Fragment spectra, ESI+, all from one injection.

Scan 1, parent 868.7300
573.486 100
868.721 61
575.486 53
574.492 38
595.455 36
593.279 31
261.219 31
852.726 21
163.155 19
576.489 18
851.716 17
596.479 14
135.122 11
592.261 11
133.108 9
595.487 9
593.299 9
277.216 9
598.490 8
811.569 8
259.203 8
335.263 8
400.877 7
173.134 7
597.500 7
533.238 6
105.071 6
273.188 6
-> Low-mass fragments fit 163.155 C6H19N4O+. Retention 7.8 min. Collision energy 20.

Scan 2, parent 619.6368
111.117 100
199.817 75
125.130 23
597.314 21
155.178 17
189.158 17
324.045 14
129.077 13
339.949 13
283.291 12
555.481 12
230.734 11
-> Low-mass fragments fit 155.178 C11H23+, 111.117 C8H15+. Retention 7.6 min. Collision energy 20.

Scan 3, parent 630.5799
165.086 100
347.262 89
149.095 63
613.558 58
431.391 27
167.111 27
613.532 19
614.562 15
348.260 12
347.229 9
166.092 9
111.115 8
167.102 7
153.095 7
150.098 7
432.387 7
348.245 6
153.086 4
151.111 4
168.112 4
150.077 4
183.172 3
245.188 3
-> Neutral losses: NH3 to 613.558. C41H76NO3+; most likely C41H72O3 as [M+NH4]+. No structure assigned. Another ion of the same compound would help confirm this. (p = 0.74). Retention 7.6 min. Collision energy 20.

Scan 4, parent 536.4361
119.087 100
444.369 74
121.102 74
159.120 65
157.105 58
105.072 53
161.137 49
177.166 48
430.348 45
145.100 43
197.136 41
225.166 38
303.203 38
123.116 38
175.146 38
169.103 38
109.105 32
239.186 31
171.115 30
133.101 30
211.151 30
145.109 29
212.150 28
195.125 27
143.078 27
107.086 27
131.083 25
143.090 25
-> Low-mass fragments fit 121.102 C9H13+, 107.086 C8H11+. Retention 7.7 min. Collision energy 20.

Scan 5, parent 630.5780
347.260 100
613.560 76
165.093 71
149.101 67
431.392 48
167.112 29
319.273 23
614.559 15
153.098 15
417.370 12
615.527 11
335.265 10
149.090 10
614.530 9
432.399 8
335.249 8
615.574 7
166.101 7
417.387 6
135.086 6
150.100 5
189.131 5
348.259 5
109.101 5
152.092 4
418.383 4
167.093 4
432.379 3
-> C41H76NO3+; most likely C41H72O3 as [M+NH4]+. No structure assigned. Another ion of the same compound would help confirm this. (p = 0.73). Retention 7.6 min. Collision energy 20.

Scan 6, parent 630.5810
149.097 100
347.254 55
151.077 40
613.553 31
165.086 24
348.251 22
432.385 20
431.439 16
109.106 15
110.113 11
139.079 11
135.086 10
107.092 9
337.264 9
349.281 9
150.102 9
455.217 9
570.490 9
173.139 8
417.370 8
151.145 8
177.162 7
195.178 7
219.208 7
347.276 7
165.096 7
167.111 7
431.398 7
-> Neutral losses: NH3 to 613.553. Best ion formula, uncertain: C41H76NO3+. Another ion of the same compound would help confirm this. (p = 0.77). Retention 7.7 min. Collision energy 20.

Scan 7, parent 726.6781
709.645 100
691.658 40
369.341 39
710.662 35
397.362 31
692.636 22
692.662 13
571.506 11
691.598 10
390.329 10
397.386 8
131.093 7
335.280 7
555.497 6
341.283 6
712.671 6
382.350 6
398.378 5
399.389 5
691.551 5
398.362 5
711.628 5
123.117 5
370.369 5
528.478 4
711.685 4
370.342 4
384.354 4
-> Tentative formulas, best first: C48H88NO3+ 0.48. Retention 7.7 min. Collision energy 20.

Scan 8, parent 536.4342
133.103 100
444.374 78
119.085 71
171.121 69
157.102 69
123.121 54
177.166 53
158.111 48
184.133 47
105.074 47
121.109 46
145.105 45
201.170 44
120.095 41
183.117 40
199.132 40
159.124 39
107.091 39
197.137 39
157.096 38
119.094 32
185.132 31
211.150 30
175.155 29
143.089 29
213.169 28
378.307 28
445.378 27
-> Not annotated. Retention 7.7 min. Collision energy 20.

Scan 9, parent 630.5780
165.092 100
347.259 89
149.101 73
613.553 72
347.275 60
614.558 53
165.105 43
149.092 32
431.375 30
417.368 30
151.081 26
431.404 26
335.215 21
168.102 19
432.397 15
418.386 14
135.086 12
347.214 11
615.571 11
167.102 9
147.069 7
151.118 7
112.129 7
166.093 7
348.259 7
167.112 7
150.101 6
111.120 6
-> Neutral losses: NH3 to 613.553. Best ion formula, uncertain: C41H76NO3+. Another ion of the same compound would help confirm this. (p = 0.81). Retention 7.6 min. Collision energy 20.

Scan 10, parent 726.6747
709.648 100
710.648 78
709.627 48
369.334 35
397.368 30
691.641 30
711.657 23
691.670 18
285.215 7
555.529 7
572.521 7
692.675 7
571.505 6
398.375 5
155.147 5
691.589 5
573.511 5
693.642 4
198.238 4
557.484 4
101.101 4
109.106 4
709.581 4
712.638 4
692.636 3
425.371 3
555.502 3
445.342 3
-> Neutral losses: NH3 to 709.648, H2O + NH3 to 691.641. Retention 7.6 min. Collision energy 20.

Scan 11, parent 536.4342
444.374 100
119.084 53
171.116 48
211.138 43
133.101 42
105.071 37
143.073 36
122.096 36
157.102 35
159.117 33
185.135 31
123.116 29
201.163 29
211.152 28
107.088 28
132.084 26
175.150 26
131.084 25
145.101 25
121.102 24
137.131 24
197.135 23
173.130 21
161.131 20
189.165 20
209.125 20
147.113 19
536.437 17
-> Low-mass fragments fit 121.102 C9H13+. Retention 7.6 min. Collision energy 20.

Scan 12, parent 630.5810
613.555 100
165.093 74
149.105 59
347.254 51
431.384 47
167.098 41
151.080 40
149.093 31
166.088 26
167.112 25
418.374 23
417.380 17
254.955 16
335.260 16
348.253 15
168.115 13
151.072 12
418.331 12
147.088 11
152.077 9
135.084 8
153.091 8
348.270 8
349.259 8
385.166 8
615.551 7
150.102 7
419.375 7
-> Neutral losses: NH3 to 613.555. Fragments: 613.555 C41H73O3+, 431.384 C29H51O2+, 347.254 C22H35O3+, 166.088 C9H12NO2+. Best ion formula, uncertain: C41H76NO3+. (p = 0.53). Retention 7.7 min. Collision energy 20.

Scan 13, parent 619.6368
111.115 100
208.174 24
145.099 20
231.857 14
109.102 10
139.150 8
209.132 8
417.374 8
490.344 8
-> Tentative formulas, best first: C42H83O2+ 0.75. If right, neutral C42H82O2, [M+H]+. Assuming C42H83O2+: fragment formulas: 139.150 C10H19+, 111.115 C8H15+, 109.102 C8H13+. Retention 7.6 min. Collision energy 20.

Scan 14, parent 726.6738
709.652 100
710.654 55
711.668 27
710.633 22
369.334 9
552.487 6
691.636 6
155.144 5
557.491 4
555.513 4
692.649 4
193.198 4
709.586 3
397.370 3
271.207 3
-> Neutral losses: NH3 to 709.652. Tentative formulas, best first: C48H88NO3+ 0.71. If right, neutral C48H84O3, [M+NH4]+. Assuming C48H88NO3+: main product ions: 709.652 C48H85O3+, 691.636 C48H83O2+, 369.334 C23H45O3+. Retention 7.6 min. Collision energy 20.

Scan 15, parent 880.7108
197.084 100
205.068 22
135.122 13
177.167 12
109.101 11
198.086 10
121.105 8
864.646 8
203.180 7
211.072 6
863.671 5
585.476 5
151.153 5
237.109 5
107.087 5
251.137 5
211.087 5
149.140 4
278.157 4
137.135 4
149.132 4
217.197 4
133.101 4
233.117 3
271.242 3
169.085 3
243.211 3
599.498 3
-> Fragment formulas: 203.180 C15H23+, 109.101 C8H13+. Best ion formula, uncertain: C52H99NO7P+. (p = 0.66). Retention 7.8 min. Collision energy 20.

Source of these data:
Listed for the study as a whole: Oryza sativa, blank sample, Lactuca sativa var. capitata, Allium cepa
Acquired on: Waters Xevo G2 Q-Tof
Sample: organism: Houttuynia cordata; tissue: shoot system
Title: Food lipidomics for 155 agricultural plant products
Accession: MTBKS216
